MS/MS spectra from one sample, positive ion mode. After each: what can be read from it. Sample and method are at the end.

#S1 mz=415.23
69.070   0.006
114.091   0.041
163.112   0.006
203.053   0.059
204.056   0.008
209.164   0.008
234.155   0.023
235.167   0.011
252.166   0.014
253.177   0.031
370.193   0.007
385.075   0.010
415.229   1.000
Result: Small ions: 163.112 C11H15O+, 114.091 C6H12NO+, 69.070 C5H9+. No formula scored well. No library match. RT 141 s.

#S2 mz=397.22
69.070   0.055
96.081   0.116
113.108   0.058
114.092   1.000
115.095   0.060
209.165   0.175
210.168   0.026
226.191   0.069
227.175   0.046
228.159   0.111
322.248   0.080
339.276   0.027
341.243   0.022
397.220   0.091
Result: Small ions: 114.092 C6H12NO+, 113.108 C6H13N2+, 96.081 C6H10N+, 69.070 C5H9+. No formula scored well. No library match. RT 149 s.

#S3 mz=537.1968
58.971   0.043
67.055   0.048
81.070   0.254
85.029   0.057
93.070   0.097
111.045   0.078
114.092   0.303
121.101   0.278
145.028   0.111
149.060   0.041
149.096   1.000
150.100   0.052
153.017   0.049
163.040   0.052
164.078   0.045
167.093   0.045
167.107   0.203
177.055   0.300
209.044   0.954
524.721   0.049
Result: Small ions: 149.096 C10H13O+, 121.101 C9H13+, 114.092 C6H12NO+, 111.045 C6H7O2+, 93.070 C7H9+, 81.070 C6H9+. No formula scored well. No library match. RT 152 s.

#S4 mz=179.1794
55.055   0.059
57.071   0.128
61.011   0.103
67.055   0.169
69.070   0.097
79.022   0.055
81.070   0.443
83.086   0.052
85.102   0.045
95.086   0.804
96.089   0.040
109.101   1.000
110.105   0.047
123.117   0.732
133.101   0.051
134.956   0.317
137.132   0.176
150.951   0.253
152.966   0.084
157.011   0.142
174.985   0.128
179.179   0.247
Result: Small ions: 137.132 C10H17+, 123.117 C9H15+, 109.101 C8H13+, 95.086 C7H11+, 83.086 C6H11+, 81.070 C6H9+, 69.070 C5H9+, 67.055 C5H7+. No formula scored well. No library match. RT 147 s.

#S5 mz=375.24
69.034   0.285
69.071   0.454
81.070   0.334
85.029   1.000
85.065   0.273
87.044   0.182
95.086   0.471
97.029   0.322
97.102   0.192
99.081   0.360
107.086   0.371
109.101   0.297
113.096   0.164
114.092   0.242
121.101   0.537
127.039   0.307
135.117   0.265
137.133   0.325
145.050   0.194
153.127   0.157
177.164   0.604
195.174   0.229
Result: Small ions: 145.050 C6H9O4+, 137.133 C10H17+, 135.117 C10H15+, 127.039 C6H7O3+, 121.101 C9H13+, 114.092 C6H12NO+, 113.096 C7H13O+, 109.101 C8H13+, 107.086 C8H11+, 99.081 C6H11O+, 97.102 C7H13+, 97.029 C5H5O2+, 95.086 C7H11+, 87.044 C4H7O2+, 85.065 C5H9O+, 85.029 C4H5O2+, 81.070 C6H9+, 69.034 C4H5O+. No formula scored well. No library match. RT 139 s.

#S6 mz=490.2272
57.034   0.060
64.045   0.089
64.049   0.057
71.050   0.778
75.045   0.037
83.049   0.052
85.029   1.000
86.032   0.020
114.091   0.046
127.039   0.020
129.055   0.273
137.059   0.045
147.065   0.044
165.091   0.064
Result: Small ions: 129.055 C6H9O3+, 85.029 C4H5O2+, 83.049 C5H7O+. No formula scored well. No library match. RT 145 s.

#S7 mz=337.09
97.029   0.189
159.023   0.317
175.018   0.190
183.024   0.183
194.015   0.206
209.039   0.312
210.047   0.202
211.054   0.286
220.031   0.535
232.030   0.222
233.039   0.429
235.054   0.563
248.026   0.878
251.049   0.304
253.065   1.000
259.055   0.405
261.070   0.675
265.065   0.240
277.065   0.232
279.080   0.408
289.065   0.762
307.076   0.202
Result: Small ions: 97.029 C5H5O2+. No formula scored well. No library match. RT 142 s.

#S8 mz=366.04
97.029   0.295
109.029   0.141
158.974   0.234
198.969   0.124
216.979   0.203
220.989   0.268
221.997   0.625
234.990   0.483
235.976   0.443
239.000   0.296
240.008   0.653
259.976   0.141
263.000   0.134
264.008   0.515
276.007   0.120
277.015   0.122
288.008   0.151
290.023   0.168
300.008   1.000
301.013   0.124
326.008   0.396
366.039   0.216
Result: Small ions: 109.029 C6H5O2+, 97.029 C5H5O2+. No formula scored well. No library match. RT 142 s.

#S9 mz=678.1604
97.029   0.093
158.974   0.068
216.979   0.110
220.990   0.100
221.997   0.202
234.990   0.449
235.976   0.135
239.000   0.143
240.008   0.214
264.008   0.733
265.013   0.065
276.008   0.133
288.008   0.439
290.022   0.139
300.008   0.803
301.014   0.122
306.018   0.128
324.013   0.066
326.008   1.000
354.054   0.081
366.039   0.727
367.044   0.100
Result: Small ions: 97.029 C5H5O2+. No formula scored well. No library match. RT 142 s.

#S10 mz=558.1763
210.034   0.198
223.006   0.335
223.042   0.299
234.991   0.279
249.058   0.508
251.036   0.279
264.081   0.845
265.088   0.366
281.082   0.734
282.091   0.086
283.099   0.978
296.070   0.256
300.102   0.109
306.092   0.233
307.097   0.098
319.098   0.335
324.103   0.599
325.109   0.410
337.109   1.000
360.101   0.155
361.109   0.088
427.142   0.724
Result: No formula scored well. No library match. RT 138 s.

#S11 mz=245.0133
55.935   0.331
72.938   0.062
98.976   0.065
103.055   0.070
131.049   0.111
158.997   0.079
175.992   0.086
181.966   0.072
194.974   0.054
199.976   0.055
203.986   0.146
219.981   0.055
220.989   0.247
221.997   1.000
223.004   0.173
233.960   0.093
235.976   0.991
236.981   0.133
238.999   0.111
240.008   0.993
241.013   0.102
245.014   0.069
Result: Probably not a sample metabolite as such: iron adduct ion, FeC11H11NO2+. RT 143 s.

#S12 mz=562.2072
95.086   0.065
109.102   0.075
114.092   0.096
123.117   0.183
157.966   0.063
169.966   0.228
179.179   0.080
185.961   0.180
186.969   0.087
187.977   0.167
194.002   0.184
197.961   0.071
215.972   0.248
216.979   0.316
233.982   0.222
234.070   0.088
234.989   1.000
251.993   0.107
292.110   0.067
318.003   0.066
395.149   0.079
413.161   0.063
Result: Small ions: 123.117 C9H15+, 114.092 C6H12NO+, 109.102 C8H13+, 95.086 C7H11+. No formula scored well. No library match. RT 148 s.

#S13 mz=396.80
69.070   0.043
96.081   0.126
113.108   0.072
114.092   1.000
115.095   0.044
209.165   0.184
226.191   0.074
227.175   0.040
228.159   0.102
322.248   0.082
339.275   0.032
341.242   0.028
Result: Small ions: 114.092 C6H12NO+, 113.108 C6H13N2+, 96.081 C6H10N+. No formula scored well. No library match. RT 143 s.

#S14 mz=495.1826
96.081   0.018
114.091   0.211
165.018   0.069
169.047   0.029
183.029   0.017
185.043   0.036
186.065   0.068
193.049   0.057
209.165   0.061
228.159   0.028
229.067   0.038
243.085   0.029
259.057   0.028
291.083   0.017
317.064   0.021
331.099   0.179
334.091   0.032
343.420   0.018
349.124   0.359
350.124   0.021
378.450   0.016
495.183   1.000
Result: Small ions: 165.018 C8H5O4+, 114.091 C6H12NO+, 96.081 C6H10N+. No formula scored well. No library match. RT 145 s.

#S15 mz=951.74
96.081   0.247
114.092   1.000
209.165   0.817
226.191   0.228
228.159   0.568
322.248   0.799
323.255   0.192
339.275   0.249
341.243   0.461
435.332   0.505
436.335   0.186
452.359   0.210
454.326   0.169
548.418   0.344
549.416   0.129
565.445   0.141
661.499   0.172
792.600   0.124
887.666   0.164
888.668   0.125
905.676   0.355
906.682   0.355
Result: Small ions: 114.092 C6H12NO+, 96.081 C6H10N+. No formula scored well. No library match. RT 151 s.

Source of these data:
Sample origin: Euphorbiaceae
Mass spectrometer: Q-Exactive Plus
Study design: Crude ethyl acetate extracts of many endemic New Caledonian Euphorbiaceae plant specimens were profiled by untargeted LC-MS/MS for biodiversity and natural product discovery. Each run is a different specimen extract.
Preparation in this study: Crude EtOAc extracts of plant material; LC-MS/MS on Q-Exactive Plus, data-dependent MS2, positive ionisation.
Material: plant crude extract
Setting: New Caledonia
Extract: ethyl acetate
Method: Q-Exactive Plus, ddMS2, positive mode
Dataset: New Caledonian Euphorbiaceae part2
